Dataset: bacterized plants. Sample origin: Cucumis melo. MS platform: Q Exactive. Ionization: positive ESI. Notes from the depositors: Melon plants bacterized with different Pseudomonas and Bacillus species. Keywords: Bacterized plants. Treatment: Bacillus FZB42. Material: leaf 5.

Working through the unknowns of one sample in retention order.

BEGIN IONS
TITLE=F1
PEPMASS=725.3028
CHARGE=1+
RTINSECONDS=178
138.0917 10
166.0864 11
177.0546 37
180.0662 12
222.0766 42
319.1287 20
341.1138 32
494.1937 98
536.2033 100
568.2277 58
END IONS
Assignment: Tentative composition C36H45N4O12+. This ion alone may not settle the call. Estimated probability 0.73.
Peaks: 138.0917: C8H12NO+; 166.0864: C9H12NO2+; 177.0546: C10H9O3+; 180.0662: C9H10NO3+; 222.0766: C11H12NO4+; 319.1287: C16H19N2O5+; 341.1138: C18H17N2O5+; 536.2033: C28H30N3O8+ loss of C8H15NO4; 568.2277: C29H34N3O9+ loss of C7H11NO3

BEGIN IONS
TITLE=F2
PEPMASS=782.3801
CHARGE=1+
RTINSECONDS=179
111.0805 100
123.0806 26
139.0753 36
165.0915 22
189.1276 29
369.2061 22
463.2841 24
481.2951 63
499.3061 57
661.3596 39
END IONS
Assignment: Ion C39H60NO13S+, likely [M+H]+ of C39H59NO13S; structure open. This scan alone may not settle the call. Estimated probability 0.71.
Peaks: 111.0805: C7H11O+; 123.0806: C8H11O+; 139.0753: C8H11O2+; 165.0915: C10H13O2+; 189.1276: C13H17O+; 369.2061: C23H29O4+; 463.2841: C30H39O4+; 481.2951: C30H41O5+; 499.3061: C30H43O6+; 661.3596: C36H53O11+ loss of C3H7NO2S

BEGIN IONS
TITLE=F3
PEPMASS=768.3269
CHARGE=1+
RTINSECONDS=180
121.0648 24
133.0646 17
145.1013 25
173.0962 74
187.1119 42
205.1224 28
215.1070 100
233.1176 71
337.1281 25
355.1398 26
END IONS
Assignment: By mass alone: 145.1013 C11H13+, 121.0648 C8H9O+.

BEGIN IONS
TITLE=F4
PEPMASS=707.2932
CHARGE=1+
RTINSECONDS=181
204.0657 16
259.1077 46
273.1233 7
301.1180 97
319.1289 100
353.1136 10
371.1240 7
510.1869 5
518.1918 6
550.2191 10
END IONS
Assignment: Tentative composition C36H43N4O11+. Estimated probability 0.79.
Peaks: 204.0657: C11H10NO3+; 259.1077: C14H15N2O3+; 273.1233: C15H17N2O3+; 301.1180: C16H17N2O4+; 319.1289: C16H19N2O5+; 353.1136: C19H17N2O5+; 371.1240: C19H19N2O6+; 510.1869: C26H28N3O8+ loss of C10H15NO3; 518.1918: C28H28N3O7+ loss of C8H15NO4; 550.2191: C29H32N3O8+ loss of C7H11NO3

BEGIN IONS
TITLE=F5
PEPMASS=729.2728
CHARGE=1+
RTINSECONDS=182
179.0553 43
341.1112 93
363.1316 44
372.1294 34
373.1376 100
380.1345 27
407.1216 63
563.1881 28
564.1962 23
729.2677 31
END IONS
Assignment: Tentative composition C36H42N4NaO11+. This ion alone may not settle the call. Estimated probability 0.77.
Peaks: 179.0553: C6H11O6+; 341.1112: C16H18N2NaO5+; 363.1316: C19H20N2NaO4+; 372.1294: C16H22NO9+; 373.1376: C17H22N2NaO6+; 380.1345: C18H22NO8+; 407.1216: C20H20N2NaO6+; 563.1881: C29H32NaO10+ loss of C7H10N4O; 729.2677: C36H42N4NaO11+ precursor

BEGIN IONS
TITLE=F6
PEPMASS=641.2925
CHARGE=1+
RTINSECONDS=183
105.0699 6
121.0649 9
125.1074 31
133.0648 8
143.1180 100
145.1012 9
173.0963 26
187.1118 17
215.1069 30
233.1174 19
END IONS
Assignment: Tentative formulas, best first: C30H45N2O13+, score 0.51. Top candidate: [M+NH4]+ of C30H41NO13. Under C30H45N2O13+: main product ions: 233.1174 C14H17O3+, 215.1069 C14H15O2+, 187.1118 C13H15O+, 173.0963 C12H13O+, 145.1012 C11H13+, 143.1180 C7H15N2O+, 133.0648 C9H9O+, 125.1074 C7H13N2+, 121.0649 C8H9O+, 105.0699 C8H9+.

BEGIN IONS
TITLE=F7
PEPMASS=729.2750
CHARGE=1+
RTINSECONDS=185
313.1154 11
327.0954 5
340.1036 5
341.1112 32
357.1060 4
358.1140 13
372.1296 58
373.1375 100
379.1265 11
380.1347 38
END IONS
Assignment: Tentative composition C36H42N4NaO11+. This ion alone may not settle the call. Estimated probability 0.78.
Peaks: 327.0954: C15H16N2NaO5+; 340.1036: C15H18NO8+; 341.1112: C16H18N2NaO5+; 357.1060: C16H18N2NaO6+; 358.1140: C15H20NO9+; 372.1296: C16H22NO9+; 373.1375: C17H22N2NaO6+; 379.1265: C19H20N2NaO5+; 380.1347: C18H22NO8+

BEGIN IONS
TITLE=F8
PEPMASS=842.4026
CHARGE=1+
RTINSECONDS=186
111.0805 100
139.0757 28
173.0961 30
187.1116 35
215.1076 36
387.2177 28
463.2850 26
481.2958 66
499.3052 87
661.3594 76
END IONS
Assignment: Tentative composition C41H64NO15S+. Estimated probability 0.69.
Peaks: 111.0805: C7H11O+; 139.0757: C8H11O2+; 173.0961: C12H13O+; 187.1116: C13H15O+; 215.1076: C14H15O2+; 387.2177: C23H31O5+; 463.2850: C30H39O4+; 481.2958: C30H41O5+; 499.3052: C30H43O6+; 661.3594: C36H53O11+ loss of C5H11NO4S

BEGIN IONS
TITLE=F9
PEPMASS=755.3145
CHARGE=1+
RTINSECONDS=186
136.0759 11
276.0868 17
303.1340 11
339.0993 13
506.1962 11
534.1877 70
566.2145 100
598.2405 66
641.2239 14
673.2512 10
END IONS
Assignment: By mass alone: 136.0759 C8H10NO+.

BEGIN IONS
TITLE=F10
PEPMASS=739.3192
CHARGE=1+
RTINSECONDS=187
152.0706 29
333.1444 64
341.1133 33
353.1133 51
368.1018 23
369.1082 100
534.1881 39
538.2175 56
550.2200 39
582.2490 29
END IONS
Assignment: By mass alone: 152.0706 C8H10NO2+.

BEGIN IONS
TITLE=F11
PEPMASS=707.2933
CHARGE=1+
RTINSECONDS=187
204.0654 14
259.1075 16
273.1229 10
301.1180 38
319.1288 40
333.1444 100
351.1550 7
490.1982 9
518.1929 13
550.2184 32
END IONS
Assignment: Ion C36H43N4O11+, likely [M+H]+ of C36H42N4O11; structure open. This scan alone may not settle the call. Estimated probability 0.71.
Peaks: 204.0654: C11H10NO3+; 259.1075: C14H15N2O3+; 273.1229: C15H17N2O3+; 301.1180: C16H17N2O4+; 319.1288: C16H19N2O5+; 333.1444: C17H21N2O5+; 351.1550: C17H23N2O6+; 490.1982: C27H28N3O6+; 518.1929: C28H28N3O7+ loss of C8H15NO4; 550.2184: C29H32N3O8+ loss of C7H11NO3

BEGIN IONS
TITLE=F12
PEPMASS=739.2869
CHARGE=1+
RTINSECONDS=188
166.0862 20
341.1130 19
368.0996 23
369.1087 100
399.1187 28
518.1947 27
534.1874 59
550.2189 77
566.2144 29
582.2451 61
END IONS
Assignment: Tentative formulas, best first: C41H43N2O11+, score 0.25.

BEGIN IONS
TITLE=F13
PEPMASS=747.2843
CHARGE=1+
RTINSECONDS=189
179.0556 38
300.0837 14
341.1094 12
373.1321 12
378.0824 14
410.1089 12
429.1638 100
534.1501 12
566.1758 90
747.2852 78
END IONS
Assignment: Tentative composition C37H47O16+. This ion alone may not settle the call.

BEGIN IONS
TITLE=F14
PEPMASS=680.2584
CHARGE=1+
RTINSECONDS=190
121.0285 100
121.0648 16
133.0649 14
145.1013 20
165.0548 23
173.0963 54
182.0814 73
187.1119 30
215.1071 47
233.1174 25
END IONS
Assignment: By mass alone: 145.1013 C11H13+, 121.0648 C8H9O+.

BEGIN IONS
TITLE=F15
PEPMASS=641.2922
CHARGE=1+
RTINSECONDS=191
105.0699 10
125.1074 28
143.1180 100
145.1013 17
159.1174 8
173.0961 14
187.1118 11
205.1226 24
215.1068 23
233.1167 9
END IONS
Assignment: Tentative formulas, best first: C30H45N2O13+, score 0.47. By mass alone: 159.1174 C12H15+, 145.1013 C11H13+, 143.1180 C7H15N2O+, 125.1074 C7H13N2+, 105.0699 C8H9+.

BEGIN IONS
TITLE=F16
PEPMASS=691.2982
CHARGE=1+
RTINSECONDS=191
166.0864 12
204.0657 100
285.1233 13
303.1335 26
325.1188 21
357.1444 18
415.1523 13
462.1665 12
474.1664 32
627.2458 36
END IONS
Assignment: Tentative formulas, best first: C37H47N4O5S2+, score 0.27. By mass alone: 166.0864 C9H12NO2+.

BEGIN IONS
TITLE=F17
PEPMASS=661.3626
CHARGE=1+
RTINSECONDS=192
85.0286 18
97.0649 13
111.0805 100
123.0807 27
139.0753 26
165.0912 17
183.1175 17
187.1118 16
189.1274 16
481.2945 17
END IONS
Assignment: Tentative formulas, best first: C33H57O11S+, score 0.15. By mass alone: 165.0912 C10H13O2+, 123.0807 C8H11O+, 111.0805 C7H11O+, 97.0649 C6H9O+, 85.0286 C4H5O2+.

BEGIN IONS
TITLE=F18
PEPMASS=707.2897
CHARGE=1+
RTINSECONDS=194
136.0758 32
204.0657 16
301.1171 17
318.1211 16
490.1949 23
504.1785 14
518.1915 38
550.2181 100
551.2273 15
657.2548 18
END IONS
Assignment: By mass alone: 136.0758 C8H10NO+. Possible markers: 136.0758 (tyrosine immonium).

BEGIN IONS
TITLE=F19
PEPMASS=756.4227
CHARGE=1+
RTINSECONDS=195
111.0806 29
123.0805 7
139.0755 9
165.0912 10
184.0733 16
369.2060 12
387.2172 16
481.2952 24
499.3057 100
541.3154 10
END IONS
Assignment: Tentative formulas, best first: C44H58N3O8+, score 0.11. By mass alone: 165.0912 C10H13O2+, 139.0755 C8H11O2+, 123.0805 C8H11O+, 111.0806 C7H11O+.

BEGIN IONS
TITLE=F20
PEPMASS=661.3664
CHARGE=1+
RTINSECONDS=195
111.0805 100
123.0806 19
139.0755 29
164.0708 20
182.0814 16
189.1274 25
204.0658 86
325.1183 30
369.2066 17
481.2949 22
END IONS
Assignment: By mass alone: 139.0755 C8H11O2+, 123.0806 C8H11O+, 111.0805 C7H11O+.

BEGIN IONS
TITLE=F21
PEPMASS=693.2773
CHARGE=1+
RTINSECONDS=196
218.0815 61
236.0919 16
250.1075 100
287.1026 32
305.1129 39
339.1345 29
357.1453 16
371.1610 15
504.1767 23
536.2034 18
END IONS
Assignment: Tentative composition C35H41N4O11+. This ion alone may not settle the call. Estimated probability 0.62.
Peaks: 218.0815: C12H12NO3+; 236.0919: C12H14NO4+; 250.1075: C13H16NO4+; 287.1026: C15H15N2O4+; 305.1129: C15H17N2O5+; 339.1345: C19H19N2O4+; 357.1453: C19H21N2O5+; 371.1610: C20H23N2O5+; 504.1767: C27H26N3O7+ loss of C8H15NO4; 536.2034: C28H30N3O8+ loss of C7H11NO3

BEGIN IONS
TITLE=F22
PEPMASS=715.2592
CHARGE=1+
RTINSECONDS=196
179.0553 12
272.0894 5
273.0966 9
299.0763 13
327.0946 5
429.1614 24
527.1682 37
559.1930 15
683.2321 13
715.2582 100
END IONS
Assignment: Tentative composition C35H40N4NaO11+. Estimated probability 0.50.
Peaks: 179.0553: C6H11O6+; 272.0894: C13H15NNaO4+; 683.2321: C34H36N4NaO10+ loss of CH4O; 715.2582: C35H40N4NaO11+ precursor

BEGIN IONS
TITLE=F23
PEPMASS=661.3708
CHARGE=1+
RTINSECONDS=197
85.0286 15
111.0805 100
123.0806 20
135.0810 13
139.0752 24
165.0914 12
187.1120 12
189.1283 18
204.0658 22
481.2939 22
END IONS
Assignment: Tentative formulas, best first: C35H53N2O10+, score 0.27. By mass alone: 165.0914 C10H13O2+, 135.0810 C9H11O+, 123.0806 C8H11O+, 111.0805 C7H11O+, 85.0286 C4H5O2+.

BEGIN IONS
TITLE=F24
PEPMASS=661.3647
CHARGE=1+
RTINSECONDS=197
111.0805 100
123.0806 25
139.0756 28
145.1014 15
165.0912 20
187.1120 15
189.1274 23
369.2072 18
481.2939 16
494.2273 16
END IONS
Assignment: Tentative formulas, best first: C42H49N2O5+, score 0.22. By mass alone: 145.1014 C11H13+, 139.0756 C8H11O2+, 123.0806 C8H11O+, 111.0805 C7H11O+.

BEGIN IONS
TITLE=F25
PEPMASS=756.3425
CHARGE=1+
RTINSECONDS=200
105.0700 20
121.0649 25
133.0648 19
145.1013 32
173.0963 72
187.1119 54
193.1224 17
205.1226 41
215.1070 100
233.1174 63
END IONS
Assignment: Tentative composition C36H54NO16+. Estimated probability 0.57.
Peaks: 105.0700: C8H9+; 121.0649: C8H9O+; 133.0648: C9H9O+; 145.1013: C11H13+; 173.0963: C12H13O+; 187.1119: C13H15O+; 193.1224: C12H17O2+; 205.1226: C13H17O2+; 215.1070: C14H15O2+; 233.1174: C14H17O3+

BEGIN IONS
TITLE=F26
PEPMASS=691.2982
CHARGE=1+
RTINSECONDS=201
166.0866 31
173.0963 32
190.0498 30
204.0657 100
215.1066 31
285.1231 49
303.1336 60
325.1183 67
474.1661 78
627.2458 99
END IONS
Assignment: Tentative formulas, best first: C37H47N4O5S2+, score 0.26. By mass alone: 166.0866 C9H12NO2+.

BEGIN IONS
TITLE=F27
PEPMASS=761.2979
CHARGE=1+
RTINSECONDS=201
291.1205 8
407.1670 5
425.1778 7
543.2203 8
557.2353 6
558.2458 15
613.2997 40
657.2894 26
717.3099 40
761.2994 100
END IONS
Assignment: Ion C36H50NaO16+, likely [M+Na]+ of C36H50O16; structure open. Estimated probability 0.88.
Peaks: 291.1205: C14H20NaO5+; 407.1670: C19H28NaO8+; 425.1778: C19H30NaO9+; 543.2203: C27H36NaO10+; 557.2353: C28H38NaO10+; 717.3099: C35H50NaO14+ loss of CO2; 761.2994: C36H50NaO16+ precursor

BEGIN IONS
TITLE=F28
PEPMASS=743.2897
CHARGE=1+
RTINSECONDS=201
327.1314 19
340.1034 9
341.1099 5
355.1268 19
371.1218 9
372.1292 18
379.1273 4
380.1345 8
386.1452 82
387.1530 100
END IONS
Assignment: Tentative composition C36H48NaO15+. This ion alone may not settle the call.

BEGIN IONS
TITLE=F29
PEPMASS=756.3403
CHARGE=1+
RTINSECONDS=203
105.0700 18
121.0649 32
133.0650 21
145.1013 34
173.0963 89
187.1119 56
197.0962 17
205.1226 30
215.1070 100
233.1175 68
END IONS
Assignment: Tentative formulas, best first: C31H54N3O18+, score 0.34. By mass alone: 145.1013 C11H13+, 121.0649 C8H9O+, 105.0700 C8H9+.

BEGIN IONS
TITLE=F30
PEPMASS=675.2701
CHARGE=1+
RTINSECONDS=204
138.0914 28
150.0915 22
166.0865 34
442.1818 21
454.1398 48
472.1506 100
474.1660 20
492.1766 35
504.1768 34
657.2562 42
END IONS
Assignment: Ion C35H39N4O10+, likely [M+H]+ of C35H38N4O10; structure open. Likely class: Tetrapyrroles and derivatives. Estimated probability 0.90.
Peaks: 138.0914: C8H12NO+; 150.0915: C9H12NO+; 166.0865: C9H12NO2+; 442.1818: C19H28N3O9+; 454.1398: C26H20N3O5+; 472.1506: C26H22N3O6+; 474.1660: C26H24N3O6+; 492.1766: C26H26N3O7+ loss of C9H13NO3; 504.1768: C27H26N3O7+ loss of C8H13NO3; 657.2562: C35H37N4O9+ loss of H2O

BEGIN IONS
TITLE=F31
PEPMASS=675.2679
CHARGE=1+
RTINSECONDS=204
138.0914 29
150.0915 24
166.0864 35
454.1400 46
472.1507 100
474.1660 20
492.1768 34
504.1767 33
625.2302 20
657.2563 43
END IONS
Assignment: Ion C35H39N4O10+, likely [M+H]+ of C35H38N4O10; structure open. Estimated probability 0.90.
Peaks: 138.0914: C8H12NO+; 150.0915: C9H12NO+; 166.0864: C9H12NO2+; 454.1400: C26H20N3O5+; 472.1507: C26H22N3O6+; 474.1660: C26H24N3O6+; 492.1768: C26H26N3O7+ loss of C9H13NO3; 504.1767: C27H26N3O7+ loss of C8H13NO3; 625.2302: C34H33N4O8+ loss of CH6O2; 657.2563: C35H37N4O9+ loss of H2O

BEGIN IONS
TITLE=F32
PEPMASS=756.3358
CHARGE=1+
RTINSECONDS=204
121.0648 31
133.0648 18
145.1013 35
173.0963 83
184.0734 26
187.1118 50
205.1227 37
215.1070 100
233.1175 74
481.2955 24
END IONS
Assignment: Tentative formulas, best first: C41H51NNaO11+, score 0.23. By mass alone: 145.1013 C11H13+, 121.0648 C8H9O+.

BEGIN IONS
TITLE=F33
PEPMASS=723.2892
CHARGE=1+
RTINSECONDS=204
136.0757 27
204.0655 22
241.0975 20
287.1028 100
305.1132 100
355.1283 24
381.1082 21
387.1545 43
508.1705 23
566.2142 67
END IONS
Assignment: By mass alone: 136.0757 C8H10NO+. Possible markers: 136.0757 (tyrosine immonium).

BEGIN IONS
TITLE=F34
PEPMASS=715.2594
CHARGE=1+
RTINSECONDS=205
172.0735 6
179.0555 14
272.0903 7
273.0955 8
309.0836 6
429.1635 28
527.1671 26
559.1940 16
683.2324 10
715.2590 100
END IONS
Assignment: Tentative composition C35H40N4NaO11+. Estimated probability 0.50.
Peaks: 172.0735: C9H11NNaO+; 272.0903: C13H15NNaO4+; 309.0836: C12H13N4O6+; 429.1635: C20H26N2NaO7+; 683.2324: C34H36N4NaO10+ loss of CH4O; 715.2590: C35H40N4NaO11+ precursor
